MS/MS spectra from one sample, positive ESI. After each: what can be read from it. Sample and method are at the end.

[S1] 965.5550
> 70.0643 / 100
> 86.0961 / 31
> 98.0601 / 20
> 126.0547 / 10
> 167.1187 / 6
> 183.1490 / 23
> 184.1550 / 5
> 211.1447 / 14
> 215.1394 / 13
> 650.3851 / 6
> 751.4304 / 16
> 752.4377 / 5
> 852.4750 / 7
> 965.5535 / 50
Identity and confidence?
Low-mass fragments fit 167.1187 C9H15N2O+, 98.0601 C5H8NO+, 86.0961 C5H12N+. Commonly read as 86.0961 (leucine or isoleucine immonium), though other structures fit. Formula: undetermined. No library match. Eluted at 9.0 min.

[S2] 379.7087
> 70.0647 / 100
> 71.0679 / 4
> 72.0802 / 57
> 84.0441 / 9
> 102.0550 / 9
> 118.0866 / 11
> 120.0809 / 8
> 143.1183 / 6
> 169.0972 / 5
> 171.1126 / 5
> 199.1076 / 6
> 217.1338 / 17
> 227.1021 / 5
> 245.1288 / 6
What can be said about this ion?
Low-mass fragments fit 169.0972 C8H13N2O2+, 143.1183 C7H15N2O+, 120.0809 C8H10N+, 118.0866 C5H12NO2+, 102.0550 C4H8NO2+, 84.0441 C4H6NO+, 70.0647 C4H8N+. Commonly read as 70.0647 (proline immonium), though other structures fit. Formula: undetermined. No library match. Eluted at 9.1 min.

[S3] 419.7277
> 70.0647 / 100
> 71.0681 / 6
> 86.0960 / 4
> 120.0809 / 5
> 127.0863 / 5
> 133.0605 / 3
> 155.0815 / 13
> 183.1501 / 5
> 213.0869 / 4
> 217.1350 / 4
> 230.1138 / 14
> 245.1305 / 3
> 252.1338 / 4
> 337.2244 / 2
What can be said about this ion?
Low-mass fragments fit 155.0815 C7H11N2O2+, 70.0647 C4H8N+. Commonly read as 70.0647 (proline immonium), though other structures fit. Formula: undetermined. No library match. Eluted at 9.1 min.

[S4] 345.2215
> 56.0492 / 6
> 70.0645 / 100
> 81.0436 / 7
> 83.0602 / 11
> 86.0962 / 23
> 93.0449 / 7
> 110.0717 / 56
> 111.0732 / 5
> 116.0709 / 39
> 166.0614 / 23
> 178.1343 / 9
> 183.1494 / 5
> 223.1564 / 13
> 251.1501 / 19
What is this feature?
Low-mass fragments fit 116.0709 C5H10NO2+, 110.0717 C5H8N3+, 93.0449 C5H5N2+, 86.0962 C5H12N+, 83.0602 C4H7N2+, 56.0492 C3H6N+. Commonly read as 110.0717 (histidine immonium), 86.0962 (leucine or isoleucine immonium), though other structures fit. Formula: undetermined. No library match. Eluted at 9.1 min.

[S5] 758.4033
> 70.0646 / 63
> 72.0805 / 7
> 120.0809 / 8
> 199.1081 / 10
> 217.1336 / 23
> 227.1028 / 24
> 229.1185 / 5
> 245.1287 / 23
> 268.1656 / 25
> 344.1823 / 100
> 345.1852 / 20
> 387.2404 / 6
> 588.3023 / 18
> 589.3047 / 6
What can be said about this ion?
Low-mass fragments fit 120.0809 C8H10N+, 72.0805 C4H10N+, 70.0646 C4H8N+. Commonly read as 70.0646 (proline immonium), though other structures fit. Formula: undetermined. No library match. Eluted at 9.1 min.

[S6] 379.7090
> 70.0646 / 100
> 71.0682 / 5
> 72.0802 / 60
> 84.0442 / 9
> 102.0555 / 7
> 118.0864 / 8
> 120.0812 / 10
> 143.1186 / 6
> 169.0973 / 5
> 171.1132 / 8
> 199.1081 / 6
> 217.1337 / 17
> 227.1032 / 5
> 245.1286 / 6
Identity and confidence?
Low-mass fragments fit 171.1132 C8H15N2O2+, 143.1186 C7H15N2O+, 120.0812 C8H10N+, 118.0864 C5H12NO2+, 102.0555 C4H8NO2+, 84.0442 C4H6NO+. Formula: undetermined. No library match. Eluted at 9.1 min.

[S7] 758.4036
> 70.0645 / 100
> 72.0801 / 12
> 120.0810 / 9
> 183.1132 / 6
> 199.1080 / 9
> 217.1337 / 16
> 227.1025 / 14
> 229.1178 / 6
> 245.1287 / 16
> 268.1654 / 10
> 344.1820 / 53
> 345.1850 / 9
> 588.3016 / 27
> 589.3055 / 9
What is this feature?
Low-mass fragments fit 120.0810 C8H10N+. Formula: undetermined. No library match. Eluted at 9.1 min.

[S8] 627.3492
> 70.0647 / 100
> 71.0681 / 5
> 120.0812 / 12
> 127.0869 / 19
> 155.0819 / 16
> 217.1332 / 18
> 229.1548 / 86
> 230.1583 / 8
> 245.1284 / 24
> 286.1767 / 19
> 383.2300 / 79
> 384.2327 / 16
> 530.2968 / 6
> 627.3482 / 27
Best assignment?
[M+H]+ of C32H46N6O7; probably Isoleucine, L-prolyl-phenylalanyl-prolylglycyl-prolyl-, CCC(C)C(NC(=O)C1CCCN1C(=O)CNC(=O)C1CCCN1C(=O)C(Cc1ccccc1)NC(=O)C1CCCN1)C(=O)O or a near isomer. Class: Polypeptides. Eluted at 9.1 min.
Peaks:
- m/z 627.3482 precursor
- m/z 530.2968 C27H40N5O6+ (loss of C5H7NO)
- m/z 383.2300 C18H31N4O5+
- m/z 286.1767 C13H24N3O4+
- m/z 245.1284 C14H17N2O2+
- m/z 229.1548 C11H21N2O3+
- m/z 217.1332 C13H17N2O+
- m/z 155.0819 C7H11N2O2+
- m/z 127.0869 C6H11N2O+
- m/z 120.0812 C8H10N+
- m/z 70.0647 C4H8N+
Structure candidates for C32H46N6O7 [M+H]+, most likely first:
- Isoleucine, L-prolyl-phenylalanyl-prolylglycyl-prolyl-, CCC(C)C(NC(=O)C1CCCN1C(=O)CNC(=O)C1CCCN1C(=O)C(Cc1ccccc1)NC(=O)C1CCCN1)C(=O)O (74%)
- other (26%)

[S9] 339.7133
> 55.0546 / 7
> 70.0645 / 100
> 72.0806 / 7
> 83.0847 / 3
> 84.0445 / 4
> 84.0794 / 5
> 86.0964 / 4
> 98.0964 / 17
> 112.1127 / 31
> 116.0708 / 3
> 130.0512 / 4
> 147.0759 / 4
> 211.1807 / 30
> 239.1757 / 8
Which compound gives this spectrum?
Low-mass fragments fit 112.1127 C7H14N+, 98.0964 C6H12N+, 72.0806 C4H10N+, 55.0546 C4H7+. Formula: undetermined. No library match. Eluted at 9.1 min.

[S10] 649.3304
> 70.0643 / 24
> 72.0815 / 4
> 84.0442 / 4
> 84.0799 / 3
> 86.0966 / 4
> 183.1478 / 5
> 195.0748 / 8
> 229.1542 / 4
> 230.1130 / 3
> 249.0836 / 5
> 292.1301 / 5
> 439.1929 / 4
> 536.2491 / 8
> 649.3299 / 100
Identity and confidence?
[M+Na]+ of C32H46N6O7; a weak lead is Isoleucine, L-prolyl-phenylalanyl-prolylglycyl-prolyl-, CCC(C)C(NC(=O)C1CCCN1C(=O)CNC(=O)C1CCCN1C(=O)C(Cc1ccccc1)NC(=O)C1CCCN1)C(=O)O or something close to it. Class: Polypeptides. This ion alone may not settle the call. Eluted at 9.1 min.
Peaks:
- m/z 649.3299 precursor
- m/z 536.2491 C26H35N5NaO6+
- m/z 292.1301 C14H18N3O4+
- m/z 249.0836 C7H13N4O6+
- m/z 229.1542 C11H21N2O3+
- m/z 195.0748 C7H12N2NaO3+
- m/z 183.1478 C8H20N2NaO+
- m/z 86.0966 C5H12N+
- m/z 84.0799 C5H10N+
- m/z 84.0442 C4H6NO+
- m/z 72.0815 C4H10N+
- m/z 70.0643 C4H8N+

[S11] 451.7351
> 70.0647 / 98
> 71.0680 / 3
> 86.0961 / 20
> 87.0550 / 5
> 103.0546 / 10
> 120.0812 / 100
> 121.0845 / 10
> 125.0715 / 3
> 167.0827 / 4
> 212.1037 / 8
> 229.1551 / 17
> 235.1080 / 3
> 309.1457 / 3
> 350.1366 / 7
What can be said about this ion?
Low-mass fragments fit 120.0812 C8H10N+, 103.0546 C8H7+, 87.0550 C3H7N2O+, 86.0961 C5H12N+, 70.0647 C4H8N+. Commonly read as 120.0812 (phenylalanine immonium), 86.0961 (leucine or isoleucine immonium), 70.0647 (proline immonium), though other structures fit. Formula: undetermined. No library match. Eluted at 9.1 min.

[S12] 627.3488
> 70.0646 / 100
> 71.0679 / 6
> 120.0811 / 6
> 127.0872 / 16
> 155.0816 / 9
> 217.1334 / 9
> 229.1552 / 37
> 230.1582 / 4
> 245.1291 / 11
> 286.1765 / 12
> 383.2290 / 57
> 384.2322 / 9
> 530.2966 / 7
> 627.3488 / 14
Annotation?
[M+H]+ of C32H46N6O7; probably Isoleucine, L-prolyl-phenylalanyl-prolylglycyl-prolyl-, CCC(C)C(NC(=O)C1CCCN1C(=O)CNC(=O)C1CCCN1C(=O)C(Cc1ccccc1)NC(=O)C1CCCN1)C(=O)O or a near isomer. Eluted at 9.1 min.
Peaks:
- m/z 627.3488 precursor
- m/z 530.2966 C27H40N5O6+ (loss of C5H7NO)
- m/z 383.2290 C18H31N4O5+
- m/z 286.1765 C13H24N3O4+
- m/z 245.1291 C14H17N2O2+
- m/z 229.1552 C11H21N2O3+
- m/z 217.1334 C13H17N2O+
- m/z 155.0816 C7H11N2O2+
- m/z 127.0872 C6H11N2O+
- m/z 120.0811 C8H10N+
- m/z 70.0646 C4H8N+
Structure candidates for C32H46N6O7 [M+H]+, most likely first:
- Isoleucine, L-prolyl-phenylalanyl-prolylglycyl-prolyl-, CCC(C)C(NC(=O)C1CCCN1C(=O)CNC(=O)C1CCCN1C(=O)C(Cc1ccccc1)NC(=O)C1CCCN1)C(=O)O (73%)
- other (27%)

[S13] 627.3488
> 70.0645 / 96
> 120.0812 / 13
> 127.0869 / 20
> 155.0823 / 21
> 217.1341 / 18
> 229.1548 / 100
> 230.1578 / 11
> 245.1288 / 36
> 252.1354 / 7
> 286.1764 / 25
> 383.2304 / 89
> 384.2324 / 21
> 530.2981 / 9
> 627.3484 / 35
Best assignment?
[M+H]+ of C32H46N6O7; a weak lead is Isoleucine, L-prolyl-phenylalanyl-prolylglycyl-prolyl-, CCC(C)C(NC(=O)C1CCCN1C(=O)CNC(=O)C1CCCN1C(=O)C(Cc1ccccc1)NC(=O)C1CCCN1)C(=O)O or something close to it. Class: Polypeptides. Eluted at 9.1 min.
Peaks:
- m/z 627.3484 precursor
- m/z 530.2981 C27H40N5O6+ (loss of C5H7NO)
- m/z 383.2304 C18H31N4O5+
- m/z 286.1764 C13H24N3O4+
- m/z 252.1354 C12H18N3O3+
- m/z 245.1288 C14H17N2O2+
- m/z 229.1548 C11H21N2O3+
- m/z 217.1341 C13H17N2O+
- m/z 155.0823 C7H11N2O2+
- m/z 127.0869 C6H11N2O+
- m/z 120.0812 C8H10N+
- m/z 70.0645 C4H8N+
Structure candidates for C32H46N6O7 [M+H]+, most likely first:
- Isoleucine, L-prolyl-phenylalanyl-prolylglycyl-prolyl-, CCC(C)C(NC(=O)C1CCCN1C(=O)CNC(=O)C1CCCN1C(=O)C(Cc1ccccc1)NC(=O)C1CCCN1)C(=O)O (69%)
- CC(C)CC(NC(=O)C1CCCN1C(=O)CNC(=O)C1CCCN1C(=O)C(Cc1ccccc1)NC(=O)C1CCCN1)C(=O)O (in silico) (3%)
- other (28%)

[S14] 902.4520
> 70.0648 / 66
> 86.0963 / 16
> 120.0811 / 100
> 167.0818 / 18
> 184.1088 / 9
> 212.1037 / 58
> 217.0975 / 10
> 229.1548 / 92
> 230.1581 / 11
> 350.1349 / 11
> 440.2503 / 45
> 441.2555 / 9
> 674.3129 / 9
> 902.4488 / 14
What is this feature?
Low-mass fragments fit 167.0818 C8H11N2O2+, 120.0811 C8H10N+, 86.0963 C5H12N+, 70.0648 C4H8N+. Commonly read as 120.0811 (phenylalanine immonium), 86.0963 (leucine or isoleucine immonium), 70.0648 (proline immonium), though other structures fit. Formula: undetermined. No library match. Eluted at 9.0 min.

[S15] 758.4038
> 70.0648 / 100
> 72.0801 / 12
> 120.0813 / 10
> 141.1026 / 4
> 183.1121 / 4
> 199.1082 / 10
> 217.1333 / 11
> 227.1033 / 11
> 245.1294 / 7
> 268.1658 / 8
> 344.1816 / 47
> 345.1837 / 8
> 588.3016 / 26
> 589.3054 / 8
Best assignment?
Low-mass fragments fit 120.0813 C8H10N+, 70.0648 C4H8N+. Commonly read as 70.0648 (proline immonium), though other structures fit. Formula: undetermined. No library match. Eluted at 9.1 min.

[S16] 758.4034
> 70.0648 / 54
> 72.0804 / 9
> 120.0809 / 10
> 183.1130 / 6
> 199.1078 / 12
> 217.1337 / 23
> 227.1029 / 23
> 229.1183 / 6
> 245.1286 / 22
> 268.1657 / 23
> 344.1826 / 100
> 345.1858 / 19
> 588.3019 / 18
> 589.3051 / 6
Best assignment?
Low-mass fragments fit 120.0809 C8H10N+, 72.0804 C4H10N+, 70.0648 C4H8N+. Commonly read as 70.0648 (proline immonium), though other structures fit. Formula: undetermined. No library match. Eluted at 9.2 min.

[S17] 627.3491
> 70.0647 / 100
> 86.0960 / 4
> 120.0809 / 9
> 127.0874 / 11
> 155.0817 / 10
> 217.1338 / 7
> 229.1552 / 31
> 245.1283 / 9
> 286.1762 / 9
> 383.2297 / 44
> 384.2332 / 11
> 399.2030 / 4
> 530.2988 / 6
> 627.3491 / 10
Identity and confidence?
[M+H]+ of C32H46N6O7; probably Isoleucine, L-prolyl-phenylalanyl-prolylglycyl-prolyl-, CCC(C)C(NC(=O)C1CCCN1C(=O)CNC(=O)C1CCCN1C(=O)C(Cc1ccccc1)NC(=O)C1CCCN1)C(=O)O or a near isomer. Class: Polypeptides. Eluted at 9.1 min.
Peaks:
- m/z 627.3491 precursor
- m/z 530.2988 C27H40N5O6+ (loss of C5H7NO)
- m/z 399.2030 C21H27N4O4+
- m/z 383.2297 C18H31N4O5+
- m/z 286.1762 C13H24N3O4+
- m/z 245.1283 C14H17N2O2+
- m/z 229.1552 C11H21N2O3+
- m/z 217.1338 C13H17N2O+
- m/z 155.0817 C7H11N2O2+
- m/z 127.0874 C6H11N2O+
- m/z 120.0809 C8H10N+
- m/z 86.0960 C5H12N+
- m/z 70.0647 C4H8N+
Structure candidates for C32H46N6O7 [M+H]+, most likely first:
- Isoleucine, L-prolyl-phenylalanyl-prolylglycyl-prolyl-, CCC(C)C(NC(=O)C1CCCN1C(=O)CNC(=O)C1CCCN1C(=O)C(Cc1ccccc1)NC(=O)C1CCCN1)C(=O)O (73%)
- other (27%)

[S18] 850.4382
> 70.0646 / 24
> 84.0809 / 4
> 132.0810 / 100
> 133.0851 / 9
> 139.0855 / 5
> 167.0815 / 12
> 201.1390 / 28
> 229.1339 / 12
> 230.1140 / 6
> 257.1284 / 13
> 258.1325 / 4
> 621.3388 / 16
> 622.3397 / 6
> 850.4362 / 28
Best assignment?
Low-mass fragments fit 167.0815 C8H11N2O2+, 132.0810 C9H10N+, 70.0646 C4H8N+. Commonly read as 70.0646 (proline immonium), though other structures fit. Formula: undetermined. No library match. Eluted at 9.1 min.

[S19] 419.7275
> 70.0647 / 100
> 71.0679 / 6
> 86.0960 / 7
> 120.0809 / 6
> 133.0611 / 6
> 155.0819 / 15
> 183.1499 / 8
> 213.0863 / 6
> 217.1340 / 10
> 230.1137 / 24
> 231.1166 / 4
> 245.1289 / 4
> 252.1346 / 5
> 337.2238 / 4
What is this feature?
Low-mass fragments fit 155.0819 C7H11N2O2+, 120.0809 C8H10N+, 86.0960 C5H12N+, 70.0647 C4H8N+. Commonly read as 70.0647 (proline immonium), though other structures fit. Formula: undetermined. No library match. Eluted at 9.1 min.

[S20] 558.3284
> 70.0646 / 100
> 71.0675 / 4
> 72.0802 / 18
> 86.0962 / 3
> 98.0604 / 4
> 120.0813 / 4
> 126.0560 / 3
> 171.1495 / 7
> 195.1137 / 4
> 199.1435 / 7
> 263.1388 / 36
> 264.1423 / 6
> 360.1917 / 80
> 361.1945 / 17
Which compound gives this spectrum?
[M+H]+ of C29H43N5O6; probably CC(C)C(N)C(=O)NC(C(=O)N1CCCC1C(=O)N1CCCC1C(=O)NC(Cc1ccccc1)C(=O)O)C(C)C or a near isomer. Class: Polypeptides. Eluted at 9.2 min.
Peaks:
- m/z 360.1917 C19H26N3O4+
- m/z 263.1388 C14H19N2O3+
- m/z 171.1495 C9H19N2O+
- m/z 98.0604 C5H8NO+
- m/z 72.0802 C4H10N+
- m/z 70.0646 C4H8N+
Structure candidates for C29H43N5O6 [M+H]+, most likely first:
- CC(C)C(N)C(=O)NC(C(=O)N1CCCC1C(=O)N1CCCC1C(=O)NC(Cc1ccccc1)C(=O)O)C(C)C (78%)
- other (22%)

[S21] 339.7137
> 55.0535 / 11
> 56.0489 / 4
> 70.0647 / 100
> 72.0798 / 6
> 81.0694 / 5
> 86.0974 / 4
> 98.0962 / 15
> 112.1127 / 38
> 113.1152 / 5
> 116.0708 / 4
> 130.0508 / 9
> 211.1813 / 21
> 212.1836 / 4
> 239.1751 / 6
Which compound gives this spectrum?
Low-mass fragments fit 112.1127 C7H14N+, 98.0962 C6H12N+, 81.0694 C6H9+, 70.0647 C4H8N+. Commonly read as 70.0647 (proline immonium), though other structures fit. Formula: undetermined. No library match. Eluted at 9.1 min.

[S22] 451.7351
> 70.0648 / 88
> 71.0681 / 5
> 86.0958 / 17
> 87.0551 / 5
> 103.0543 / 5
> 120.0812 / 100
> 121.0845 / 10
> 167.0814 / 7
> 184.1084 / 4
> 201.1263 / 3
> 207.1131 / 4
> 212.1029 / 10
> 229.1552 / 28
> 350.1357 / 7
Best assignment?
Low-mass fragments fit 120.0812 C8H10N+, 70.0648 C4H8N+. Commonly read as 120.0812 (phenylalanine immonium), 70.0648 (proline immonium), though other structures fit. Formula: undetermined. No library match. Eluted at 9.0 min.

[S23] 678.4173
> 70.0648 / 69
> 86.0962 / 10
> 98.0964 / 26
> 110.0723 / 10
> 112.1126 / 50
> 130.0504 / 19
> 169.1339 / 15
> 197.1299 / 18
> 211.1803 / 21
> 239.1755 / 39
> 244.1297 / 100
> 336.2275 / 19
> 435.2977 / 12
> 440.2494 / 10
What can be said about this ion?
Ion formula probably C33H56N7O8+. Eluted at 9.1 min.
Peaks:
- m/z 440.2494 C20H34N5O6+
- m/z 244.1297 C10H18N3O4+
- m/z 239.1755 C13H23N2O2+
- m/z 211.1803 C12H23N2O+
- m/z 169.1339 C9H17N2O+
- m/z 130.0504 C5H8NO3+
- m/z 112.1126 C7H14N+
- m/z 110.0723 C5H8N3+
- m/z 98.0964 C6H12N+
- m/z 86.0962 C5H12N+
- m/z 70.0648 C4H8N+

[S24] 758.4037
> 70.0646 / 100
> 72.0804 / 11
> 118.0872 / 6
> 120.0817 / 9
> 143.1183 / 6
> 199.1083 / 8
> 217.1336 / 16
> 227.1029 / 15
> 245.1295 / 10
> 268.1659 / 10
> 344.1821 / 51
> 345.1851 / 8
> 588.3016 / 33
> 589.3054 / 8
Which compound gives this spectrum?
Low-mass fragments fit 143.1183 C7H15N2O+, 120.0817 C8H10N+, 72.0804 C4H10N+, 70.0646 C4H8N+. Commonly read as 70.0646 (proline immonium), though other structures fit. Candidate ion formulas, none certain: C31H60N5O16+, score 0.10. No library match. Eluted at 9.1 min.

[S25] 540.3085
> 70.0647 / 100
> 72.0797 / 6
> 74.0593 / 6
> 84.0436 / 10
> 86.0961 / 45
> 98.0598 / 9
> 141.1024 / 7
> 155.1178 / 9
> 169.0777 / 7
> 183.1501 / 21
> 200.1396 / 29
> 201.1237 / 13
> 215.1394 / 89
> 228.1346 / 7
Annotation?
Low-mass fragments fit 141.1024 C7H13N2O+, 86.0961 C5H12N+, 70.0647 C4H8N+. Commonly read as 86.0961 (leucine or isoleucine immonium), 70.0647 (proline immonium), though other structures fit. Formula: undetermined. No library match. Eluted at 9.1 min.

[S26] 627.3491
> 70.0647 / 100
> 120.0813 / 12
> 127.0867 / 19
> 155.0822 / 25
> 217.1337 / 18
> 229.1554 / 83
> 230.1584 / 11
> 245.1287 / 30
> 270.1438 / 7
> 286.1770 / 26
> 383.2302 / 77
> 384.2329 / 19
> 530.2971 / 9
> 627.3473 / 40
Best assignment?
[M+H]+ of C32H46N6O7; probably Isoleucine, L-prolyl-phenylalanyl-prolylglycyl-prolyl-, CCC(C)C(NC(=O)C1CCCN1C(=O)CNC(=O)C1CCCN1C(=O)C(Cc1ccccc1)NC(=O)C1CCCN1)C(=O)O or a near isomer. Class: Polypeptides. Eluted at 9.1 min.
Peaks:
- m/z 627.3473 precursor
- m/z 530.2971 C27H40N5O6+ (loss of C5H7NO)
- m/z 383.2302 C18H31N4O5+
- m/z 286.1770 C13H24N3O4+
- m/z 245.1287 C14H17N2O2+
- m/z 229.1554 C11H21N2O3+
- m/z 217.1337 C13H17N2O+
- m/z 155.0822 C7H11N2O2+
- m/z 127.0867 C6H11N2O+
- m/z 120.0813 C8H10N+
- m/z 70.0647 C4H8N+
Structure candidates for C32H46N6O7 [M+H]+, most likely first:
- Isoleucine, L-prolyl-phenylalanyl-prolylglycyl-prolyl-, CCC(C)C(NC(=O)C1CCCN1C(=O)CNC(=O)C1CCCN1C(=O)C(Cc1ccccc1)NC(=O)C1CCCN1)C(=O)O (73%)
- other (27%)

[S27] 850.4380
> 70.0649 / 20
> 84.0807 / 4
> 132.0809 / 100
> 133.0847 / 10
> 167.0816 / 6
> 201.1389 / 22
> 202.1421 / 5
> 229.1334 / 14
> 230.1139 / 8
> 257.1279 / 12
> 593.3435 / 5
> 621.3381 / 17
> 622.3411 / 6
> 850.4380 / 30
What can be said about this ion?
Low-mass fragments fit 167.0816 C8H11N2O2+, 132.0809 C9H10N+, 70.0649 C4H8N+. Commonly read as 70.0649 (proline immonium), though other structures fit. Formula: undetermined. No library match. Eluted at 9.1 min.

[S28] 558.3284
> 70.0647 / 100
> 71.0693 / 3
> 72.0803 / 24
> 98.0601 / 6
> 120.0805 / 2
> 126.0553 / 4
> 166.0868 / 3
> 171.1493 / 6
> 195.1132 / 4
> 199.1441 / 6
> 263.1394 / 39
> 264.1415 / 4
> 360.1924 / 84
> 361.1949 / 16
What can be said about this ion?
[M+H]+ of C29H43N5O6; probably CC(C)C(N)C(=O)NC(C(=O)N1CCCC1C(=O)N1CCCC1C(=O)NC(Cc1ccccc1)C(=O)O)C(C)C or a near isomer. Eluted at 9.1 min.
Peaks:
- m/z 360.1924 C19H26N3O4+
- m/z 263.1394 C14H19N2O3+
- m/z 199.1441 C10H19N2O2+
- m/z 171.1493 C9H19N2O+
- m/z 126.0553 C6H8NO2+
- m/z 98.0601 C5H8NO+
- m/z 72.0803 C4H10N+
- m/z 70.0647 C4H8N+
Structure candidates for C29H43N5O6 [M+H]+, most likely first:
- CC(C)C(N)C(=O)NC(C(=O)N1CCCC1C(=O)N1CCCC1C(=O)NC(Cc1ccccc1)C(=O)O)C(C)C (78%)
- other (22%)

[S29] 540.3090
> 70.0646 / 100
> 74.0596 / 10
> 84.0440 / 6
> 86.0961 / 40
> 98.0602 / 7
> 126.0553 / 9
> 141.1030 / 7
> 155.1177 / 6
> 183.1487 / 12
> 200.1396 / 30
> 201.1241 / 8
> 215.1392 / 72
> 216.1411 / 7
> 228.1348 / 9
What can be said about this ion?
Low-mass fragments fit 141.1030 C7H13N2O+, 126.0553 C6H8NO2+, 98.0602 C5H8NO+, 86.0961 C5H12N+, 84.0440 C4H6NO+, 74.0596 C3H8NO+, 70.0646 C4H8N+. Commonly read as 86.0961 (leucine or isoleucine immonium), 70.0646 (proline immonium), though other structures fit. Formula: undetermined. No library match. Eluted at 9.1 min.

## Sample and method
Source: Pseudomonas aeruginosa
Mass spectrometer: timsTOF Pro
Sample: medium: LB medium; strain: isolate MHH16563; extract: methanol; method: reversed-phase C18 LC-MS, ESI positive, timsTOF Pro; time: grown to OD600 about 2; material: bacterial cell pellet
Study: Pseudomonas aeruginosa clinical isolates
Keywords: Pseudomonas aeruginosa
